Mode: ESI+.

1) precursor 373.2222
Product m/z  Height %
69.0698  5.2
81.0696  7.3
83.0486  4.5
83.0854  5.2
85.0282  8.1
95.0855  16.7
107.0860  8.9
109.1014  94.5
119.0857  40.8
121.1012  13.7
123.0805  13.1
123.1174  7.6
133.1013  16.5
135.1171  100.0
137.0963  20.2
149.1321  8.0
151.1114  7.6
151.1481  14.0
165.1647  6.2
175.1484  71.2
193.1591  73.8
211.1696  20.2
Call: C19H33O7+; most likely C19H32O7 as [M+H]+. No structure assigned. Class: Fatty Acyls. Estimated probability 0.97. Elutes at 1.5 min.
Fragment ions: 69.0698: C5H9+; 81.0696: C6H9+; 83.0486: C5H7O+; 83.0854: C6H11+; 85.0282: C4H5O2+; 95.0855: C7H11+; 107.0860: C8H11+; 109.1014: C8H13+; 119.0857: C9H11+; 121.1012: C9H13+; 123.0805: C8H11O+; 123.1174: C9H15+; 133.1013: C10H13+; 135.1171: C10H15+; 137.0963: C9H13O+; 149.1321: C11H17+; 151.1114: C10H15O+; 151.1481: C11H19+; 175.1484: C13H19+ loss of C6H14O7; 193.1591: C13H21O+ loss of C6H12O6; 211.1696: C13H23O2+ loss of C6H10O5
Ranked candidates for C19H32O7 [M+H]+: CC1=CC(=O)CC(C)(C)C1CCC(C)OC1OC(CO)C(O)C(O)C1O (0.12); not listed (0.88)

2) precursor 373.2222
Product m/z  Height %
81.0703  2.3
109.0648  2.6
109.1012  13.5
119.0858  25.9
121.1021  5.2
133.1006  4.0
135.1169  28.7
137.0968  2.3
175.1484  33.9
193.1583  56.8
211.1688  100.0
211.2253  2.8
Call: [M+H]+ of C19H32O7; a weak lead is CC1=C(CCC(C)OC2OC(CO)C(O)C(O)C2O)C(C)(C)CC(=O)C1 or something close to it. Class: Fatty Acyls. Estimated probability 0.55. Elutes at 1.5 min.
Fragment ions: 109.1012: C8H13+; 119.0858: C9H11+; 121.1021: C9H13+; 135.1169: C10H15+; 175.1484: C13H19+ loss of C6H14O7; 193.1583: C13H21O+ loss of C6H12O6; 211.1688: C13H23O2+ loss of C6H10O5
Ranked candidates for C19H32O7 [M+H]+: CC1=C(CCC(C)OC2OC(CO)C(O)C(O)C2O)C(C)(C)CC(=O)C1 (0.55); not listed (0.45)

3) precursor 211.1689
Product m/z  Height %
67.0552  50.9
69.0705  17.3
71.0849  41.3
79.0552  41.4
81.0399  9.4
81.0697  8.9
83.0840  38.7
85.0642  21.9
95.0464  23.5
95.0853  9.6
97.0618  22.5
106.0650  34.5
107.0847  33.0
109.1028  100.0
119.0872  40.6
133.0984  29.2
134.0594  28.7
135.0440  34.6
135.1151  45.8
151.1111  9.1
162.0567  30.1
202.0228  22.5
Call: Ion formula C13H23O2+; adduct and structure open. May be an in-source fragment. Much of the strong signal is not assigned to this ion. Elutes at 1.5 min.

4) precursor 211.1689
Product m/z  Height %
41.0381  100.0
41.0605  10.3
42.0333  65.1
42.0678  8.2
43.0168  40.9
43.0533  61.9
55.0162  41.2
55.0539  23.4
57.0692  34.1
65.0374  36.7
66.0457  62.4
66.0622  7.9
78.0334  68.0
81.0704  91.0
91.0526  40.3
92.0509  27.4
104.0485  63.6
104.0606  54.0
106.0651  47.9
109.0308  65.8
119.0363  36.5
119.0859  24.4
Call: Ion formula probably C13H23O2+. May be an in-source fragment. Elutes at 1.5 min.

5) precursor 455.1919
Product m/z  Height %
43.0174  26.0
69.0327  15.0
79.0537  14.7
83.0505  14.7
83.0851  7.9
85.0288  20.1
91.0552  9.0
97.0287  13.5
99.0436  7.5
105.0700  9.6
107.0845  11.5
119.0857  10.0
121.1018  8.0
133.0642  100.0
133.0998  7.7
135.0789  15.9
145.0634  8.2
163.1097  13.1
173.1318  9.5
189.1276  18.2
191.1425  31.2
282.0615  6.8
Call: Ion formula probably C22H31O10+. Estimated probability 0.59. Elutes at 1.5 min.
Fragment ions: 43.0174: C2H3O+; 69.0327: C4H5O+; 79.0537: C6H7+; 83.0851: C6H11+; 85.0288: C4H5O2+; 91.0552: C7H7+; 97.0287: C5H5O2+; 99.0436: C5H7O2+; 105.0700: C8H9+; 107.0845: C8H11+; 119.0857: C9H11+; 121.1018: C9H13+; 133.0642: C9H9O+; 133.0998: C10H13+; 135.0789: C9H11O+; 145.0634: C10H9O+; 173.1318: C13H17+; 189.1276: C13H17O+; 191.1425: C13H19O+

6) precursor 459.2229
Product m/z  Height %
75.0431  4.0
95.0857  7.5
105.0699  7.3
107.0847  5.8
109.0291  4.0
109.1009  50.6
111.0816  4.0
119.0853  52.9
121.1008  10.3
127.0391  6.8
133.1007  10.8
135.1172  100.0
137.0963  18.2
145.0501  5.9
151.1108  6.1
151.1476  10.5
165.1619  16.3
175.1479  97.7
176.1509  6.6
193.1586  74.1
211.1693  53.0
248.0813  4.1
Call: [M+H]+ of C22H34O10; a weak lead is CC1=CC(=O)CC(C)(C)C1CCC(C)OC1OC(COC(=O)CC(=O)O)C(O)C(O)C1O or something close to it. Class: Fatty Acyls. Estimated probability 0.68. Elutes at 1.5 min.
Fragment ions: 95.0857: C7H11+; 105.0699: C8H9+; 107.0847: C8H11+; 109.0291: C6H5O2+; 109.1009: C8H13+; 119.0853: C9H11+; 121.1008: C9H13+; 127.0391: C6H7O3+; 133.1007: C10H13+; 135.1172: C10H15+; 137.0963: C9H13O+; 145.0501: C6H9O4+; 151.1108: C10H15O+; 151.1476: C11H19+; 175.1479: C13H19+; 193.1586: C13H21O+; 211.1693: C13H23O2+
Ranked candidates for C22H34O10 [M+H]+: CC1=CC(=O)CC(C)(C)C1CCC(C)OC1OC(COC(=O)CC(=O)O)C(O)C(O)C1O (0.68); not listed (0.32)

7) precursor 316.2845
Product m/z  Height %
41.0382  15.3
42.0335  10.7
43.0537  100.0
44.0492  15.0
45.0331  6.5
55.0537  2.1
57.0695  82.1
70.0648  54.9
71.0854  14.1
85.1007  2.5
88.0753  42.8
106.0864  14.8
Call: C18H38NO3+; most likely C18H37NO3 as [M+H]+. No structure assigned. Estimated probability 0.77. Elutes at 1.7 min.
Fragment ions: 41.0382: C3H5+; 42.0335: C2H4N+; 43.0537: C3H7+; 44.0492: C2H6N+; 45.0331: C2H5O+; 57.0695: C4H9+; 70.0648: C4H8N+; 71.0854: C5H11+; 88.0753: C4H10NO+; 106.0864: C4H12NO2+

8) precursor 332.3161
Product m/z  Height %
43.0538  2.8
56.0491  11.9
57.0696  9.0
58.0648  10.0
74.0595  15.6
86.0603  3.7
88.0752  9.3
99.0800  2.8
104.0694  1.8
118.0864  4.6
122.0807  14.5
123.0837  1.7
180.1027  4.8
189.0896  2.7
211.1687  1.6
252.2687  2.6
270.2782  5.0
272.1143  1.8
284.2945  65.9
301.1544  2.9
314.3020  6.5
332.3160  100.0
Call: Ion formula probably C19H42NO3+. Estimated probability 0.83. Elutes at 1.8 min.
Fragment ions: 43.0538: C3H7+; 56.0491: C3H6N+; 57.0696: C4H9+; 58.0648: C3H8N+; 74.0595: C3H8NO+; 86.0603: C4H8NO+; 88.0752: C4H10NO+; 99.0800: C6H11O+; 118.0864: C5H12NO2+; 122.0807: C4H12NO3+; 270.2782: C17H36NO+ loss of C2H6O2; 284.2945: C18H38NO+ loss of CH4O2; 332.3160: precursor

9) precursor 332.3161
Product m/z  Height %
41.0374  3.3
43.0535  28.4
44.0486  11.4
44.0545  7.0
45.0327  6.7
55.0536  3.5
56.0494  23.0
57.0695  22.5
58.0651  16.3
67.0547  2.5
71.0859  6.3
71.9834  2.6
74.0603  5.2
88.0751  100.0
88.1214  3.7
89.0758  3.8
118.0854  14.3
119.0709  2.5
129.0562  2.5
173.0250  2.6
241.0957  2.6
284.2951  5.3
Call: C19H42NO3+; most likely C19H41NO3 as [M+H]+. No structure assigned. Estimated probability 0.84. Elutes at 1.8 min.
Fragment ions: 43.0535: C3H7+; 44.0486: C2H6N+; 45.0327: C2H5O+; 56.0494: C3H6N+; 57.0695: C4H9+; 58.0651: C3H8N+; 71.0859: C5H11+; 74.0603: C3H8NO+; 88.0751: C4H10NO+; 118.0854: C5H12NO2+; 284.2951: C18H38NO+ loss of CH4O2
Ranked candidates for C19H41NO3 [M+H]+: CCCCCCCCCCCCCCC[N+]([O-])(CCO)CCO (in silico) (0.16); not listed (0.84)

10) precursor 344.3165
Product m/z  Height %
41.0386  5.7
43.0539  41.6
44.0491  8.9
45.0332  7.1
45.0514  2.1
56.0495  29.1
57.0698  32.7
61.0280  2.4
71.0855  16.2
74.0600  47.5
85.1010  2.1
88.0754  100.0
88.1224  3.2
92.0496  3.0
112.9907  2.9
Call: C20H42NO3+; most likely C20H41NO3 as [M+H]+. No structure assigned. Estimated probability 0.83. Elutes at 1.8 min.
Fragment ions: 41.0386: C3H5+; 43.0539: C3H7+; 44.0491: C2H6N+; 45.0332: C2H5O+; 56.0495: C3H6N+; 57.0698: C4H9+; 71.0855: C5H11+; 74.0600: C3H8NO+; 88.0754: C4H10NO+

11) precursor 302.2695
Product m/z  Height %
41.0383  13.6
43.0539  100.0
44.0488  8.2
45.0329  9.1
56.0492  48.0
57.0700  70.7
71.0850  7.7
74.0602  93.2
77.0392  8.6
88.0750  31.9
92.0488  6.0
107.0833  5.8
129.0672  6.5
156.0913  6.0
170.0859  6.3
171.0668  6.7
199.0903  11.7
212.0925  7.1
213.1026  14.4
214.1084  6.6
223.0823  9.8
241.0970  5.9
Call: Ion formula probably C17H36NO3+. Estimated probability 0.51. Elutes at 1.9 min.
Fragment ions: 41.0383: C3H5+; 43.0539: C3H7+; 44.0488: C2H6N+; 45.0329: C2H5O+; 56.0492: C3H6N+; 57.0700: C4H9+; 71.0850: C5H11+; 74.0602: C3H8NO+; 77.0392: C6H5+; 88.0750: C4H10NO+; 92.0488: C6H6N+

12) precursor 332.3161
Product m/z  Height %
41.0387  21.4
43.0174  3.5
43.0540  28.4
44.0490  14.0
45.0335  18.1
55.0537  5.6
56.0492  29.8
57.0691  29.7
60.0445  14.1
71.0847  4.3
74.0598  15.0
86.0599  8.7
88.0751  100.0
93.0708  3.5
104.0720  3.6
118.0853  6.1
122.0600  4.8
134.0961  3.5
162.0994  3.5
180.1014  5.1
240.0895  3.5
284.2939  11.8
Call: C19H42NO3+; most likely C19H41NO3 as [M+H]+. No structure assigned. Class: Organonitrogen compounds. Estimated probability 0.84. Elutes at 1.9 min.
Fragment ions: 41.0387: C3H5+; 43.0540: C3H7+; 44.0490: C2H6N+; 45.0335: C2H5O+; 55.0537: C4H7+; 56.0492: C3H6N+; 57.0691: C4H9+; 60.0445: C2H6NO+; 71.0847: C5H11+; 74.0598: C3H8NO+; 86.0599: C4H8NO+; 88.0751: C4H10NO+; 118.0853: C5H12NO2+; 284.2939: C18H38NO+ loss of CH4O2
Ranked candidates for C19H41NO3 [M+H]+: CCCCCCCCCCCCCCC[N+]([O-])(CCO)CCO (in silico) (0.16); not listed (0.84)

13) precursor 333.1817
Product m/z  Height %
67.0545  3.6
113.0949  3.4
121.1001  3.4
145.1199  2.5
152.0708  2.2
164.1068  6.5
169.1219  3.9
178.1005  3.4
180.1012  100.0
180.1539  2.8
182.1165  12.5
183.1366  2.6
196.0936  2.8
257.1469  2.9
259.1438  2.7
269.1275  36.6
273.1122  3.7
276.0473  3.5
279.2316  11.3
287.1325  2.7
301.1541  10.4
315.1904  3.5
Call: Ion formula probably C18H25N2O4+. Estimated probability 0.57. Elutes at 1.9 min.
Fragment ions: 164.1068: C10H14NO+ loss of C8H11NO3; 180.1012: C10H14NO2+ loss of C8H11NO2; 182.1165: C10H16NO2+ loss of C8H9NO2; 269.1275: C16H17N2O2+ loss of C2H8O2; 301.1541: C17H21N2O3+ loss of CH4O

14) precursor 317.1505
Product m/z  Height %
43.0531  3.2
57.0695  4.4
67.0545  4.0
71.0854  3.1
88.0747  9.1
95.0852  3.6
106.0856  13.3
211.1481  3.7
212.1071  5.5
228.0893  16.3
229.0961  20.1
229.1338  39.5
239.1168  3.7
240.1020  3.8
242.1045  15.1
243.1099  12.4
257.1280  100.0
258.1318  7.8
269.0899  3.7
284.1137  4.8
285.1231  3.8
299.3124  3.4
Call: Ion formula probably C17H21N2O4+. Estimated probability 0.59. Elutes at 1.9 min.
Fragment ions: 57.0695: C4H9+; 67.0545: C5H7+; 88.0747: C4H10NO+; 106.0856: C4H12NO2+; 212.1071: C14H14NO+ loss of C3H7NO3; 228.0893: C13H12N2O2+•; 229.0961: C13H13N2O2+ loss of C4H8O2; 229.1338: C14H17N2O+ loss of C3H4O3; 242.1045: C14H14N2O2+•; 257.1280: C15H17N2O2+ loss of C2H4O2

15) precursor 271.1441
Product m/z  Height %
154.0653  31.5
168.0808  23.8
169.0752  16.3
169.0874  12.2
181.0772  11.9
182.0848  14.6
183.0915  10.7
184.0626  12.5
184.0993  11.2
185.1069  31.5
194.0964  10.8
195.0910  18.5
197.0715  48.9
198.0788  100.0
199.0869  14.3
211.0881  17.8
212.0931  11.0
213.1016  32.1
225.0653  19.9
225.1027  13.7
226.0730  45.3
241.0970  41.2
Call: C16H19N2O2+; most likely C16H18N2O2 as [M+H]+. No structure assigned. Estimated probability 0.83. Elutes at 2.0 min.
Fragment ions: 154.0653: C11H8N+ loss of C5H11NO2; 168.0808: C12H10N+ loss of C4H9NO2; 169.0752: C11H9N2+ loss of C5H10O2; 169.0874: C12H11N+•; 183.0915: C12H11N2+ loss of C4H8O2; 184.0626: C11H8N2O+•; 184.0993: C12H12N2+•; 185.1069: C12H13N2+ loss of C4H6O2; 194.0964: C14H12N+ loss of C2H7NO2; 195.0910: C13H11N2+ loss of C3H8O2; 197.0715: C12H9N2O+ loss of C4H10O; 198.0788: C12H10N2O+•; 199.0869: C12H11N2O+ loss of C4H8O; 212.0931: C13H12N2O+•; 213.1016: C13H13N2O+ loss of C3H6O; 225.1027: C14H13N2O+ loss of C2H6O; 241.0970: C14H13N2O2+ loss of C2H6

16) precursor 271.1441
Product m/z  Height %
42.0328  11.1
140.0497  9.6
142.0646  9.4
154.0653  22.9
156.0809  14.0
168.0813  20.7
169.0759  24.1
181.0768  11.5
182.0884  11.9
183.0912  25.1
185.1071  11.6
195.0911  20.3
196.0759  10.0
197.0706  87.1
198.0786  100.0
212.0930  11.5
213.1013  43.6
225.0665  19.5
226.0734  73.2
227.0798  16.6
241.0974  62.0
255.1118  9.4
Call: C16H19N2O2+; most likely C16H18N2O2 as [M+H]+. No structure assigned. Estimated probability 0.82. Elutes at 2.0 min.
Fragment ions: 42.0328: C2H4N+; 140.0497: C10H6N+ loss of C6H13NO2; 142.0646: C10H8N+ loss of C6H11NO2; 154.0653: C11H8N+ loss of C5H11NO2; 156.0809: C11H10N+ loss of C5H9NO2; 168.0813: C12H10N+ loss of C4H9NO2; 169.0759: C11H9N2+ loss of C5H10O2; 181.0768: C12H9N2+ loss of C4H10O2; 183.0912: C12H11N2+ loss of C4H8O2; 185.1071: C12H13N2+ loss of C4H6O2; 195.0911: C13H11N2+ loss of C3H8O2; 196.0759: C13H10NO+ loss of C3H9NO; 197.0706: C12H9N2O+ loss of C4H10O; 198.0786: C12H10N2O+•; 212.0930: C13H12N2O+•; 213.1013: C13H13N2O+ loss of C3H6O; 241.0974: C14H13N2O2+ loss of C2H6; 255.1118: C15H15N2O2+ loss of CH4

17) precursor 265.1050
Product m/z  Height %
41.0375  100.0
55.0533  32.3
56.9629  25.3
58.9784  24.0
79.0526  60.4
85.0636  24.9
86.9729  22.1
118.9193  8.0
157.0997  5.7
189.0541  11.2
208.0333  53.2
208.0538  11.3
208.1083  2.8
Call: Ion formula probably C12H18NaO5+. This scan alone may not settle the call. Estimated probability 0.74. Elutes at 2.1 min.
Fragment ions: 41.0375: C3H5+; 55.0533: C4H7+; 85.0636: C5H9O+ loss of C7H9NaO4; 208.0333: C8H9NaO5+•

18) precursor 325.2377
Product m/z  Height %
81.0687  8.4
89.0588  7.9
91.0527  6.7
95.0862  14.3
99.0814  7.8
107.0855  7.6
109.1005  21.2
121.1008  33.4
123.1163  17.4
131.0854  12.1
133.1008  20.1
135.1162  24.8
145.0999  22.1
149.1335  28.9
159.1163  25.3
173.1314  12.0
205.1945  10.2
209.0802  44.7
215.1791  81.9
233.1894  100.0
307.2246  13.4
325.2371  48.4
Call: Probably MG 16:3, C19H32O4, as [M+H]+. Estimated probability 0.84. Elutes at 2.1 min.
Fragment ions: 81.0687: C6H9+; 95.0862: C7H11+; 99.0814: C6H11O+; 107.0855: C8H11+; 109.1005: C8H13+; 121.1008: C9H13+; 123.1163: C9H15+; 131.0854: C10H11+ loss of C9H22O4; 133.1008: C10H13+ loss of C9H20O4; 135.1162: C10H15+ loss of C9H18O4; 145.0999: C11H13+ loss of C8H20O4; 159.1163: C12H15+ loss of C7H18O4; 173.1314: C13H17+ loss of C6H16O4; 205.1945: C15H25+ loss of C4H8O4; 215.1791: C16H23+ loss of C3H10O4; 233.1894: C16H25O+ loss of C3H8O3; 307.2246: C19H31O3+ loss of H2O; 325.2371: precursor

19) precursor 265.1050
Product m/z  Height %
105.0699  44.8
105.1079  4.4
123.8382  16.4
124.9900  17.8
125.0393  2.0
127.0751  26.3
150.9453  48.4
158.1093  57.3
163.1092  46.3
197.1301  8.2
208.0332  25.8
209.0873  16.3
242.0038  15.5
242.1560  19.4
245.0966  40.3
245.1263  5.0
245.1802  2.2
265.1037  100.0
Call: Ion formula probably C12H18NaO5+. This scan alone may not settle the call. Elutes at 2.1 min.

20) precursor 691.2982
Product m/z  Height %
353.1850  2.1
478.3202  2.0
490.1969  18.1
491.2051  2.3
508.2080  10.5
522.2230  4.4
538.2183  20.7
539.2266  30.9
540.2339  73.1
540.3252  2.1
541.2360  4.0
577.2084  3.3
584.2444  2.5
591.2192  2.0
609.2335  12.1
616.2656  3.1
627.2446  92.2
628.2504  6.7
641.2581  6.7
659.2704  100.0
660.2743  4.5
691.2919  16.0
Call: C36H43N4O10+; most likely C36H42N4O10 as [M+H]+. No structure assigned. Class: Tetrapyrroles and derivatives. Estimated probability 0.78. Elutes at 2.1 min.
Fragment ions: 490.1969: C27H28N3O6+; 609.2335: C34H33N4O7+ loss of C2H10O3; 627.2446: C34H35N4O8+ loss of C2H8O2; 641.2581: C35H37N4O8+ loss of CH6O2; 659.2704: C35H39N4O9+ loss of CH4O; 691.2919: precursor
Ranked candidates for C36H42N4O10 [M+H]+: COC(=O)CCC1C(=C2c3[nH]c(Cc4[nH]c(C=O)c(C)c4CCO)c(C)c3C(=O)C2C(=O)OC)N=C(C=C2NC(=O)C(C(O)CO)=C2C)C1C (in silico) (0.17); not listed (0.83)

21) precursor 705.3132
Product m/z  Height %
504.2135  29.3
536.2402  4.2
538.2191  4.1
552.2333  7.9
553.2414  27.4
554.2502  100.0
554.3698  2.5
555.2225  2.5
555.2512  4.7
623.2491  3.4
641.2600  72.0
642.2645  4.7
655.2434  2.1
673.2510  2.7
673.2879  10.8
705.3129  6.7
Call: Mass differences fit CH4O to 673.2879. Formula candidates: C38H49N4O5S2+ (95% of fragment height). Elutes at 2.1 min.

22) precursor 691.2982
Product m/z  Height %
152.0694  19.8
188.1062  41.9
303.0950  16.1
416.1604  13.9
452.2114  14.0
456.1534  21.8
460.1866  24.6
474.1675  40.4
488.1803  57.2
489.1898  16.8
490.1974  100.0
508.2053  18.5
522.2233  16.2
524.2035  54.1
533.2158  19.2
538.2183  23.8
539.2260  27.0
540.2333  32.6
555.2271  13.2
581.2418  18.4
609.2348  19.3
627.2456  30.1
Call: C36H43N4O10+; most likely C36H42N4O10 as [M+H]+. No structure assigned. This scan alone may not settle the call. Estimated probability 0.74. Elutes at 2.1 min.
Fragment ions: 152.0694: C8H10NO2+; 188.1062: C12H14NO+; 416.1604: C24H22N3O4+; 456.1534: C26H22N3O5+; 460.1866: C26H26N3O5+; 474.1675: C26H24N3O6+; 488.1803: C27H26N3O6+; 489.1898: C29H29O7+; 490.1974: C27H28N3O6+; 508.2053: C27H30N3O7+ loss of C9H13NO3; 555.2271: C33H33NO7+•; 581.2418: C33H33N4O6+ loss of C3H10O4; 609.2348: C34H33N4O7+ loss of C2H10O3; 627.2456: C34H35N4O8+ loss of C2H8O2
Ranked candidates for C36H42N4O10 [M+H]+: COC(=O)CCC1C(=C2c3[nH]c(Cc4[nH]c(C=O)c(C)c4CCO)c(C)c3C(=O)C2C(=O)OC)N=C(C=C2NC(=O)C(C(O)CO)=C2C)C1C (in silico) (0.12); not listed (0.88)

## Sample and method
Source: Thapsia garganica
Preparation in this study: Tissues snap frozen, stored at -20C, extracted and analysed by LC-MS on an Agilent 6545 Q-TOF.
Study: Thapsia Chemical Defense
Keywords: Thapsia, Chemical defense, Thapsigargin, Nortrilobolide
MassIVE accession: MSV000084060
